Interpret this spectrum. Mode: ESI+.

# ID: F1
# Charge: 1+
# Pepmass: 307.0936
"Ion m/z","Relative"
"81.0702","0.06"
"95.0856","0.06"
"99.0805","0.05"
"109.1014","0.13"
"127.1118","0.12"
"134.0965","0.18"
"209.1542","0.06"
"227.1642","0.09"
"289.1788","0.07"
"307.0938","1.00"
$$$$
Best ion formula, uncertain: C17H16NaO4+. This scan alone may not settle the call. Elutes at 3.6 min.

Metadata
Sample origin: Homo sapiens
MS platform: Q Exactive
Material: oral cavity swab
Time: day 2
Method: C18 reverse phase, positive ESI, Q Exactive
Extract: ethanol-water (9:1)
Keywords: SEED, untargeted metabolomics, fecal
